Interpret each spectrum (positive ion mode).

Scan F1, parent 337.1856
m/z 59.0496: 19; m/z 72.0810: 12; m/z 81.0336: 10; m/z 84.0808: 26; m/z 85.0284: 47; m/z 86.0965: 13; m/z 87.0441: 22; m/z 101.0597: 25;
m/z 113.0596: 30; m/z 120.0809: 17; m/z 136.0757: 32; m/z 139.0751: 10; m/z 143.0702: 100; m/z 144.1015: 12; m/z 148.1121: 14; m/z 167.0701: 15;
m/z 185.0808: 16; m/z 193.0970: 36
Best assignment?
Fragments with one fitting formula: 148.1121 C10H14N+, 120.0809 C8H10N+, 87.0441 C4H7O2+, 86.0965 C5H12N+, 85.0284 C4H5O2+, 84.0808 C5H10N+, 72.0810 C4H10N+, 59.0496 C3H7O+. Often a marker: 120.0809 (phenylalanine immonium), 84.0808 (lysine or pipecolate immonium); isomers are possible. Formula candidates: C16H25N4O4+ (100% of fragment height). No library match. RT = 1.2 min

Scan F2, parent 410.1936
m/z 70.0654: 10 <C4H8N+>; m/z 72.0810: 100 <C4H10N+>; m/z 84.0445: 12 <C4H6NO+>; m/z 84.0809: 14 <C5H10N+>; m/z 86.0966: 8 <C5H12N+>; m/z 102.0549: 27 <C4H8NO2+>; m/z 118.0861: 7 <C5H12NO2+>; m/z 120.0809: 14 <C8H10N+>;
m/z 129.1022: 7 <C6H13N2O+>; m/z 136.0758: 20 <C8H10NO+>; m/z 165.0547: 6 <C9H9O3+>; m/z 182.0808: 14 <C9H12NO3+>; m/z 199.0714: 7 <C8H11N2O4+>; m/z 201.1232: 55 <C9H17N2O3+>; m/z 216.0977: 8 <C8H14N3O4+ (loss of C11H14O3)>; m/z 229.1182: 37 <C10H17N2O4+ (loss of C9H11NO3)>;
m/z 247.1074: 14 <C13H15N2O3+ (loss of C6H13NO4)>; m/z 293.1123: 13 <C14H17N2O5+ (loss of C5H11NO2)>
What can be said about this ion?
[M+H]+ of C19H27N3O7; a weak lead is Glu-Val-Tyr, CC(C)C(NC(=O)C(N)CCC(=O)O)C(=O)NC(Cc1ccc(O)cc1)C(=O)O or something close to it. RT = 1.3 min.
Chance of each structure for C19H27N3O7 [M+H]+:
- Val-Glu-Tyr, CC(C)C(N)C(=O)NC(CCC(=O)O)C(=O)NC(Cc1ccc(O)cc1)C(=O)O: 15%
- Glu-Val-Tyr, CC(C)C(NC(=O)C(N)CCC(=O)O)C(=O)NC(Cc1ccc(O)cc1)C(=O)O: 9%
- none of these: 76%

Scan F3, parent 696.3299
m/z 59.0495: 12 <C3H7O+>; m/z 81.0335: 7 <C5H5O+>; m/z 83.0492: 7 <C5H7O+>; m/z 85.0284: 51 <C4H5O2+>; m/z 87.0440: 10 <C4H7O2+>; m/z 97.0284: 45 <C5H5O2+>; m/z 101.0597: 25 <C5H9O2+>; m/z 109.0283: 9 <C6H5O2+>;
m/z 111.0440: 28 <C6H7O2+>; m/z 113.0596: 13 <C6H9O2+>; m/z 127.0387: 14 <C6H7O3+>; m/z 143.0702: 100 <C7H11O3+>; m/z 161.0809: 14 <C7H13O4+>; m/z 167.0702: 14 <C9H11O3+>; m/z 185.0808: 35 <C9H13O4+>; m/z 203.0910: 17 <C9H15O5+>;
m/z 221.1020: 6 <C9H17O6+>; m/z 243.1228: 8 <C12H19O5+>
Which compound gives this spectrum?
Best ion formula, uncertain: C27H54NO19+. RT = 1.2 min

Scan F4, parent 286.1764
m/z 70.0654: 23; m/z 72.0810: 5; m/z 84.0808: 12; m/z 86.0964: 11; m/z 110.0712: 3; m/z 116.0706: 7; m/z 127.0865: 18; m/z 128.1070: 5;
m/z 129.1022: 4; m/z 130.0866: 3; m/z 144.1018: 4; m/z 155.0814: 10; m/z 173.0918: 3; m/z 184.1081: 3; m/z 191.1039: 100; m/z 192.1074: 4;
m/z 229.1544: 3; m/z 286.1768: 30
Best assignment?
Best ion formula, uncertain: C13H24N3O4+. This ion alone may not settle the call. RT = 1.1 min

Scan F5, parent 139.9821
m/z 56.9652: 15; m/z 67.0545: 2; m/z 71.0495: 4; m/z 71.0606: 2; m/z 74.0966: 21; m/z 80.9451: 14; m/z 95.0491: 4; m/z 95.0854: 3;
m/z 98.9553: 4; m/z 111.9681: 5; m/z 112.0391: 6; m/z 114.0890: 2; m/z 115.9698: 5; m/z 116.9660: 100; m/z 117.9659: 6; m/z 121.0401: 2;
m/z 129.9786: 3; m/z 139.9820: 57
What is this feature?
Likely inorganic or metal-containing ion. This scan alone may not settle the call. RT = 1.2 min

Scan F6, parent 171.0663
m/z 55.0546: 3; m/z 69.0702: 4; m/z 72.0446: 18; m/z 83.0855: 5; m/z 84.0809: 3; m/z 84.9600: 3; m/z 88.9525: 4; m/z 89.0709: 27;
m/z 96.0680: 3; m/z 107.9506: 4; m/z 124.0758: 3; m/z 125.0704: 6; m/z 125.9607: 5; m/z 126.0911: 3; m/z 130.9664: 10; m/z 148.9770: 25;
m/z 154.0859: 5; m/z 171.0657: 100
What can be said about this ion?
Fragments with one fitting formula: 83.0855 C6H11+, 69.0702 C5H9+, 55.0546 C4H7+. Formula: undetermined. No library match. RT = 1.2 min

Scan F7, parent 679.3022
m/z 59.0496: 12 <C3H7O+>; m/z 81.0336: 6 <C5H5O+>; m/z 85.0285: 46 <C4H5O2+>; m/z 87.0440: 9 <C4H7O2+>; m/z 97.0284: 40 <C5H5O2+>; m/z 99.0441: 4 <C5H7O2+>; m/z 101.0597: 24 <C5H9O2+>; m/z 109.0284: 7 <C6H5O2+>;
m/z 111.0441: 16 <C6H7O2+>; m/z 113.0596: 10 <C6H9O2+>; m/z 127.0388: 12 <C6H7O3+>; m/z 139.0753: 4 <C8H11O2+>; m/z 143.0703: 100 <C7H11O3+>; m/z 161.0807: 14 <C7H13O4+>; m/z 167.0705: 12 <C9H11O3+>; m/z 185.0807: 26 <C9H13O4+>;
m/z 203.0908: 11 <C9H15O5+>; m/z 243.1214: 5 <C12H19O5+>
Identity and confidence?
Best ion formula, uncertain: C27H51O19+. This ion alone may not settle the call. RT = 1.3 min

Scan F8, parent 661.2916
m/z 59.0496: 7 <C3H7O+>; m/z 69.0337: 4 <C4H5O+>; m/z 81.0337: 5 <C5H5O+>; m/z 85.0285: 41 <C4H5O2+>; m/z 87.0441: 8 <C4H7O2+>; m/z 97.0284: 39 <C5H5O2+>; m/z 99.0440: 5 <C5H7O2+>; m/z 101.0597: 27 <C5H9O2+>;
m/z 111.0441: 9 <C6H7O2+>; m/z 113.0596: 9 <C6H9O2+>; m/z 127.0388: 15 <C6H7O3+>; m/z 143.0703: 100 <C7H11O3+>; m/z 145.0496: 6 <C6H9O4+>; m/z 161.0809: 14 <C7H13O4+>; m/z 167.0703: 7 <C9H11O3+>; m/z 185.0809: 21 <C9H13O4+>;
m/z 203.0908: 8 <C9H15O5+>; m/z 243.1222: 4 <C12H19O5+>
What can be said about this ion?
Best ion formula, uncertain: C27H49O18+. RT = 1.3 min

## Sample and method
Sample origin: Homo sapiens
Acquired on: Q Exactive
Preparation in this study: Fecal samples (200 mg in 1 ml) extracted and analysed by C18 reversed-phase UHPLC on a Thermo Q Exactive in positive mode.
Treatment: stored dry (no buffer)
Method: C18 RP UHPLC positive, Q Exactive
Material: stool
Data set: Neurogerm Core buffer-stored samples.
